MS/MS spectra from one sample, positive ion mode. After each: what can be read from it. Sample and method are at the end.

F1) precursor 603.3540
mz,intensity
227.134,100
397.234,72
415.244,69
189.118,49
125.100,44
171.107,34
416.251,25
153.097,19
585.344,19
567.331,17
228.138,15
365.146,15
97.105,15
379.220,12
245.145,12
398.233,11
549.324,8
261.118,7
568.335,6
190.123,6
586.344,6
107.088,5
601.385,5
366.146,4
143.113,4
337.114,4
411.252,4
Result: Neutral losses: H2O to 585.344, 2 H2O to 567.331. No formula scored well. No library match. tR 351 s.

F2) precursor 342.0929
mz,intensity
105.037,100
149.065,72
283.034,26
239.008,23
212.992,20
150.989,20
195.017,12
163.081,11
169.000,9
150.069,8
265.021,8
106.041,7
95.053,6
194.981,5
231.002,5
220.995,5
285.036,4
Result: No formula scored well. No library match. tR 359 s.

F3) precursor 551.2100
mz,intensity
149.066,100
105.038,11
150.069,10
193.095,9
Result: Candidate ion formulas, none certain: C27H36KN4O4S+ 0.62. If right, neutral C27H36N4O4S, [M+K]+. Under C27H36KN4O4S+: fragment formulas: 193.095 C5H13N4O4+, 105.038 C4H9OS+. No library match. tR 402 s.

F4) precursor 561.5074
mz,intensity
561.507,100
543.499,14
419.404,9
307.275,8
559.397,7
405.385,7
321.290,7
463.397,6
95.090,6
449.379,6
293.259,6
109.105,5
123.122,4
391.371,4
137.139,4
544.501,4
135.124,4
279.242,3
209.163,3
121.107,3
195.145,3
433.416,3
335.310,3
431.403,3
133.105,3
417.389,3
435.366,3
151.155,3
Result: Neutral losses: H2O to 543.499. Candidate ion formulas, none certain: C34H65N4O2+ 0.12. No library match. tR 410 s.

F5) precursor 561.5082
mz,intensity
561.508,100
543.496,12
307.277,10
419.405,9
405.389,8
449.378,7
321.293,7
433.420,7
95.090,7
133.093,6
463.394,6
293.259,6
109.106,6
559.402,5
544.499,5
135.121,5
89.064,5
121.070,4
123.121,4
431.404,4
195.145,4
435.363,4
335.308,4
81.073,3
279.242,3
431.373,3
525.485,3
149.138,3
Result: Neutral losses: H2O to 543.496, 2 H2O to 525.485. No formula scored well. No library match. tR 413 s.

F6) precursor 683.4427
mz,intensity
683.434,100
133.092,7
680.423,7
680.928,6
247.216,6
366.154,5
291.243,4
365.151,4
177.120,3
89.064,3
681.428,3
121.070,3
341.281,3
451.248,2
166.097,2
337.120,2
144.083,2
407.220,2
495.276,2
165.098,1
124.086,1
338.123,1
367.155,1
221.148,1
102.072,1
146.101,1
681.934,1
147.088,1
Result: Best ion formula, uncertain: C35H64NaO11+. This scan alone may not settle the call. tR 417 s.

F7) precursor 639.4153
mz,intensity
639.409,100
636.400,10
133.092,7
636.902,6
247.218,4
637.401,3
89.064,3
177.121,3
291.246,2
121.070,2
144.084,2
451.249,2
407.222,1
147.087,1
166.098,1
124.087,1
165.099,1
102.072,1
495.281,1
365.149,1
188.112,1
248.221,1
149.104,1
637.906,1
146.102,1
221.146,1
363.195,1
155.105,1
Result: Best ion formula, uncertain: C33H60NaO10+. This scan alone may not settle the call. tR 419 s.

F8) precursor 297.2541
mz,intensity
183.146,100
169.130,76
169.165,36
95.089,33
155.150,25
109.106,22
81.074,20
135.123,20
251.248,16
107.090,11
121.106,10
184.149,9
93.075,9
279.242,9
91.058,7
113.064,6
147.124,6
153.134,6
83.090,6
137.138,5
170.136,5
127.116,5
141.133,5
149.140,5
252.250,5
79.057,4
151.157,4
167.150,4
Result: Neutral losses: CH2O2 to 251.248. No formula scored well. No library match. tR 423 s.

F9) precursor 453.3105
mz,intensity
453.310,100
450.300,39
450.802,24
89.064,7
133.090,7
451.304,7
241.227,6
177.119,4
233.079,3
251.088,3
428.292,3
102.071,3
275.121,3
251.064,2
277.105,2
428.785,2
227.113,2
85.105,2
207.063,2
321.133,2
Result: Best ion formula, uncertain: C22H45O9+. The call may need more than this one scan. tR 431 s.

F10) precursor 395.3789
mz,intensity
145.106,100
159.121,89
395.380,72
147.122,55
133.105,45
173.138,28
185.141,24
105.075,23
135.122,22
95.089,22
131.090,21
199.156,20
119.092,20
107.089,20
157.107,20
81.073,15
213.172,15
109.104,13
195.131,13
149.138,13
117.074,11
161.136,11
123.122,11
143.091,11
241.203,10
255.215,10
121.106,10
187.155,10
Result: No formula scored well. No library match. tR 466 s.

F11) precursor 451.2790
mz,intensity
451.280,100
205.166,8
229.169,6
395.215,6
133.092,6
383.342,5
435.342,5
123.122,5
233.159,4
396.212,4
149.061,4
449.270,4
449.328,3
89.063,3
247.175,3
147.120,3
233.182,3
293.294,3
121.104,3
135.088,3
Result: Best ion formula, uncertain: C27H40NaO4+. Another ion of the same compound would help confirm this. tR 472 s.

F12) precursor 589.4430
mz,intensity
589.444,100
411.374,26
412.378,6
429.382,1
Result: Candidate ion formulas, none certain: C31H61N2O8+ 0.22. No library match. tR 482 s.

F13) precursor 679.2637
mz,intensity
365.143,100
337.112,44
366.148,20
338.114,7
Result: Candidate ion formulas, none certain: C33H43O15+ 0.24. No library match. tR 517 s.

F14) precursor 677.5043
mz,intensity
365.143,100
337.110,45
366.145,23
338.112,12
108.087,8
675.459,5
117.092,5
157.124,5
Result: Best ion formula, uncertain: C37H70N2NaO7+. This scan alone may not settle the call. tR 540 s.

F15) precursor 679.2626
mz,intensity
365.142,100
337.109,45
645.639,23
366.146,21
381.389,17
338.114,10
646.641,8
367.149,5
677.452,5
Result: Candidate ion formulas, none certain: C33H43O15+ 0.27. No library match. tR 548 s.

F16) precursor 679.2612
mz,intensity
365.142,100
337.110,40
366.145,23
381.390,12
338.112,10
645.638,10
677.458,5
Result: Candidate ion formulas, none certain: C33H43O15+ 0.37. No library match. tR 549 s.

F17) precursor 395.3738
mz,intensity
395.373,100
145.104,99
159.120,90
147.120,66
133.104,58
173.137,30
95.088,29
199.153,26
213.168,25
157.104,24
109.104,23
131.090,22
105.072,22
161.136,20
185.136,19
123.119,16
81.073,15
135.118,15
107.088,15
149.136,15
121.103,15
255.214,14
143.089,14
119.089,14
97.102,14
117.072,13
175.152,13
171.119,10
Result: Fragments with one fitting formula: 135.118 C10H15+, 121.103 C9H13+, 97.102 C7H13+. No formula scored well. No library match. tR 553 s.

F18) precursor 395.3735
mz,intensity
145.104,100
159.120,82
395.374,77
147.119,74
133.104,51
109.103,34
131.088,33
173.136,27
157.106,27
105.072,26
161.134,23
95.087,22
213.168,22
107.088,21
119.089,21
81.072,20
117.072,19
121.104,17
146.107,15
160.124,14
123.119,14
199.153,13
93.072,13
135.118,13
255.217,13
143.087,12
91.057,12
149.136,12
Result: Fragments with one fitting formula: 135.118 C10H15+, 123.119 C9H15+, 109.103 C8H13+, 95.087 C7H11+. No formula scored well. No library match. tR 555 s.

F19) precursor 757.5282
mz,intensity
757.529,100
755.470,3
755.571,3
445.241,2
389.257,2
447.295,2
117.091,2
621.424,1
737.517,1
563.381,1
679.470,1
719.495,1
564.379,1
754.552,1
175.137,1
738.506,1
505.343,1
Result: Best ion formula, uncertain: C42H75N2NaO6P+. Another ion of the same compound would help confirm this. tR 562 s.

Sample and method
Organism: Homo sapiens
Acquired on: maXis
Study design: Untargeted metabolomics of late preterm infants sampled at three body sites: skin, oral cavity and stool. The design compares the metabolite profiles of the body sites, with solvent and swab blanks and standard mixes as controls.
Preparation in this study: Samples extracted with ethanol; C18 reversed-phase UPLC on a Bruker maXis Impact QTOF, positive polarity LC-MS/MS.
Method: C18 RP-UPLC maXis Impact positive mode
Material: skin swab
Clinical group: healthy late preterm infant
